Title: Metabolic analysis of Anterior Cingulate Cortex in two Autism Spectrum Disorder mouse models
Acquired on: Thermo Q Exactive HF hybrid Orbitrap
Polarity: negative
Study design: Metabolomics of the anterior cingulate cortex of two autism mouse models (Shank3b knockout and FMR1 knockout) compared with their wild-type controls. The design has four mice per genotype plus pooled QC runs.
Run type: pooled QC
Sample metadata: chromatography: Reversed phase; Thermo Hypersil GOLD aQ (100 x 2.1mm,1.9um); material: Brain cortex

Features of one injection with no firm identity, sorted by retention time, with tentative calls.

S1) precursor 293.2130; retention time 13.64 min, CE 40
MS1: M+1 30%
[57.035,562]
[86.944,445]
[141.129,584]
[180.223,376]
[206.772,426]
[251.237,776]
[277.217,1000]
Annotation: Ion formula probably C18H29O3-.

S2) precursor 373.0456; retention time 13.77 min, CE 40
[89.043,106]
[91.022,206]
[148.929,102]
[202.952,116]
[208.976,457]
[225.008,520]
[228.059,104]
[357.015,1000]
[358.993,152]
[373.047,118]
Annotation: Formula candidates: C11H17O12S- (77% of fragment height). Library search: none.

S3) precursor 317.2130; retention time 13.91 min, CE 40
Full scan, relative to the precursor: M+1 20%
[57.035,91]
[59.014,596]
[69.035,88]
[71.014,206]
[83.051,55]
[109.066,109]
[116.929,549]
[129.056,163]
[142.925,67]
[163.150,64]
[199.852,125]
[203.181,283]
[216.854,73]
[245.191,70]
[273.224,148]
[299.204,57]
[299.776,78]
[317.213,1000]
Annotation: Likely the lipid FA 20:5;O (C20H30O3, [M-H]-).
Fragment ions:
  m/z 57.035 C3H5O-
  m/z 59.014 C2H3O2-
  m/z 69.035 C4H5O-
  m/z 71.014 C3H3O2-
  m/z 83.051 C5H7O-
  m/z 109.066 C7H9O-
  m/z 129.056 C6H9O3-
  m/z 163.150 C12H19-
  m/z 203.181 C15H23-
  m/z 245.191 C17H25O- loss of C3H4O2
  m/z 273.224 C19H29O- loss of CO2
  m/z 317.213 C20H29O3- precursor

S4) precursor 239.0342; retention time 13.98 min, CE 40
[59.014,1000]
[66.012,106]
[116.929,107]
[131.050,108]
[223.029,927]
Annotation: No confident formula. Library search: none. The spectrum may be mixed.

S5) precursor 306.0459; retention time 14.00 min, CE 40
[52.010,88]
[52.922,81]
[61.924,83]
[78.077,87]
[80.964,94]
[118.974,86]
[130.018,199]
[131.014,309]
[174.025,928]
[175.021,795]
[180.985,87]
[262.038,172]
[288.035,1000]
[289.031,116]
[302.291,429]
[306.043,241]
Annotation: Mass differences fit H2O to 288.035. Formula candidates: C13H10FN3O3P- (57% of fragment height). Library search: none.

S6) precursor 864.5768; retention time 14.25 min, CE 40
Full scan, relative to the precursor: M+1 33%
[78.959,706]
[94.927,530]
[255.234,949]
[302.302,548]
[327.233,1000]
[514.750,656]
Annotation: Ion formula C48H83NO10P-; adduct and structure open. A better scan would help confirm this.

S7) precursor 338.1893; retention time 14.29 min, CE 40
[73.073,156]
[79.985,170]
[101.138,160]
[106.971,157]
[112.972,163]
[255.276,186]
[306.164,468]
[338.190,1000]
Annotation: Ion formula probably C20H24N3O2-. A better scan would help confirm this.

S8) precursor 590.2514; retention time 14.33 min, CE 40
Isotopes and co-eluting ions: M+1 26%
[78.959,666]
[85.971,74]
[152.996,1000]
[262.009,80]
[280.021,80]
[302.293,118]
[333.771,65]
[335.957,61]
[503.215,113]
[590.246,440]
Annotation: A weak lead: LPS 22:6, C28H44NO9P, [M+Na-2H]-. This ion alone may not settle the call.
Fragment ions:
  m/z 78.959 O3P-
  m/z 280.021 C6H12NNaO8P-
  m/z 590.246 C28H42NNaO9P- precursor

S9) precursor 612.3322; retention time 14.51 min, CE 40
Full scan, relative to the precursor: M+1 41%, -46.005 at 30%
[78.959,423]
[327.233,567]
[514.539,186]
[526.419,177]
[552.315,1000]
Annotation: Ion formula probably C31H51NO9P-.

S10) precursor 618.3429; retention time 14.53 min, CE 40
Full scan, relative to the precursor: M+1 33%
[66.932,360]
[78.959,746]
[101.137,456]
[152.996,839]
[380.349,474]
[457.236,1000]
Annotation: Ion formula probably C30H53NO10P-. Class: Glycerophospholipids.
Structure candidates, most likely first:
  0.09 CCCCCC=CCC=CCCCCCCCCCCCC(=O)NC(COP(=O)(O)OCC(O)COC(C)=O)C(=O)O as [M-H]-
  0.05 CCCCCC=CCC=CCCCCCCCCCCCC(=O)OCC(O)COP(=O)(O)OCC(NC(C)=O)C(=O)O as [M-H]-
  0.03 CCC=CCC=CCC=CCCCCCCCC(=O)NCCOP(=O)(O)OCC(O)COC(=O)CCCCC as [M+HCOO]-
  0.03 CCCCCCC=CCC=CCCCCCCCCCC(=O)NC(COP(=O)(O)OCC(O)COC(=O)CC)C(=O)O as [M-H]-
  0.80 something else
Fragment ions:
  m/z 78.959 O3P-
  m/z 152.996 C3H6O5P-
  m/z 457.236 C23H38O7P-

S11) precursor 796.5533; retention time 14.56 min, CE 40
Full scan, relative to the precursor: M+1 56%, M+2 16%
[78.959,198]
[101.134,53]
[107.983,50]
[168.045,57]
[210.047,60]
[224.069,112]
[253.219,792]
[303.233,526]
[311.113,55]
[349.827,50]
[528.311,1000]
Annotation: Ion formula probably C44H79NO9P-.
Fragment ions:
  m/z 78.959 O3P-
  m/z 101.134 C7H17-
  m/z 168.045 C11H6NO-
  m/z 224.069 C11H12O5-•
  m/z 253.219 C16H29O2-
  m/z 528.311 C27H47NO7P-

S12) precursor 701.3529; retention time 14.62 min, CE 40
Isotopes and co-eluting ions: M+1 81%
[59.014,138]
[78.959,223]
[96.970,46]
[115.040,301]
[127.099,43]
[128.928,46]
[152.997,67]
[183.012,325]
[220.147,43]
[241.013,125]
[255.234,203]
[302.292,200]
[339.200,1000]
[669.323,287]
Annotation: No confident formula. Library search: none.

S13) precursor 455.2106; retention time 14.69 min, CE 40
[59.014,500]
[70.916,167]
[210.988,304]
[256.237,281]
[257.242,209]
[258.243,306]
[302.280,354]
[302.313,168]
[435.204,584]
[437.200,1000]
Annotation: Mass differences fit H2O to 437.200, HF to 435.204. No confident formula. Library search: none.

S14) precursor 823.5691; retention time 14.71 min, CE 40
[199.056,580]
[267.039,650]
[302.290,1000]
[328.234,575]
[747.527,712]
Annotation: Ion formula probably C46H81NO9P-. The selected precursor is its M+1 isotope peak.

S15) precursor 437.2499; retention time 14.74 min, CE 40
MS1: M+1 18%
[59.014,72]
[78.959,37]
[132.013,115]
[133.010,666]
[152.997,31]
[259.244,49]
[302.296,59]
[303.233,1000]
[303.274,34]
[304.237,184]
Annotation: Ion formula probably C21H40O7P-. The selected precursor is its M+2 isotope peak.

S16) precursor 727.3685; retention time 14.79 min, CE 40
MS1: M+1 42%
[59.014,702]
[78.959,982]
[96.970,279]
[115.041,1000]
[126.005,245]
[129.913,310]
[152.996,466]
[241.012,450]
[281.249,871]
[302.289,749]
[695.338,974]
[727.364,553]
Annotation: No confident formula. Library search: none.

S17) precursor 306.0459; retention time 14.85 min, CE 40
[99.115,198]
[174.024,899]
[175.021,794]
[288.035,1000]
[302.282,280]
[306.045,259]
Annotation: Mass differences fit H2O to 288.035. Formula candidates: C14H10ClFN3O2- (74% of fragment height). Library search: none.

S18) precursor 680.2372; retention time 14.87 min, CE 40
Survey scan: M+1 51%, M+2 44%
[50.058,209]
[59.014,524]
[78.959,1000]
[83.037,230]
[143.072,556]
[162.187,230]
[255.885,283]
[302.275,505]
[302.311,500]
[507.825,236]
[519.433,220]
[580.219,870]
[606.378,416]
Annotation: No confident formula. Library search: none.

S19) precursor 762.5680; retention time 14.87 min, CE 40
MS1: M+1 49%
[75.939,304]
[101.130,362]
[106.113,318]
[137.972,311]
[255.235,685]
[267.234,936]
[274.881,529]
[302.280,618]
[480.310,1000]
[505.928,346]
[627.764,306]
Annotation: A weak lead: PC O-32:1, C40H80NO7P, [M+HCOO]-.
Fragment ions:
  m/z 255.235 C16H31O2-
  m/z 267.234 C17H31O2-
  m/z 480.310 C23H47NO7P-

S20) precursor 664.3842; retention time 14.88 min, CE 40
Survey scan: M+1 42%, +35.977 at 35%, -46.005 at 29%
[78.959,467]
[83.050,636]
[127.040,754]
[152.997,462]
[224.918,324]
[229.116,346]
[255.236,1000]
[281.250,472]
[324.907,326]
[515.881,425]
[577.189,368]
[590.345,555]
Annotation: Ion formula probably C32H59NO11P-. A better scan would help confirm this.
Fragment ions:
  m/z 78.959 O3P-
  m/z 83.050 C5H7O-
  m/z 127.040 C6H7O3-
  m/z 152.997 C3H6O5P-
  m/z 281.250 C18H33O2-

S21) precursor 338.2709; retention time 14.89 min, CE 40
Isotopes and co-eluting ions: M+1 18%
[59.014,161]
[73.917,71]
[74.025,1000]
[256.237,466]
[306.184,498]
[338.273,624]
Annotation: C20H36NO3-; most likely C20H37NO3 as [M-H]-. No structure assigned. Class: Carboxylic acids and derivatives.
Fragment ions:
  m/z 59.014 C2H3O2-
  m/z 74.025 C2H4NO2-
  m/z 338.273 C20H36NO3- precursor

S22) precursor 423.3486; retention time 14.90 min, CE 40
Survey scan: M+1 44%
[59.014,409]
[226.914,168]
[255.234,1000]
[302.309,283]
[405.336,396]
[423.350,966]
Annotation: Ion formula probably C26H47O4-.
Fragment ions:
  m/z 59.014 C2H3O2-
  m/z 255.234 C16H31O2-
  m/z 423.350 C26H47O4- precursor

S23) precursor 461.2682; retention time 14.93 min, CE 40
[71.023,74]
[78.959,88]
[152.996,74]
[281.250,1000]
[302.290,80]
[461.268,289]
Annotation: Formula candidates: C23H42O7P- (74% of fragment height). If right, neutral C23H43O7P, [M-H]-. If C23H42O7P-: fragments: 281.250 C18H33O2-, 152.996 C3H6O5P-, 78.959 O3P-. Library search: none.

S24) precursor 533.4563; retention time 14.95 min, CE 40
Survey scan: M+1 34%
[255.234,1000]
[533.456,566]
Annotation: Ion formula probably C32H62NaO4-. This ion alone may not settle the call.
Fragment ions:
  m/z 255.234 C16H31O2-
  m/z 533.456 C32H62NaO4- precursor

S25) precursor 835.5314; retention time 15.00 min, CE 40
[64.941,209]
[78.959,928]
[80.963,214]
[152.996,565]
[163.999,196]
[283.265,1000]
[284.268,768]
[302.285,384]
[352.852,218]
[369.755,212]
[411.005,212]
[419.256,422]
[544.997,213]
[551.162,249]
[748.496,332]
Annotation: Ion formula probably C46H77NO10P-. The selected precursor is its M+1 isotope peak.
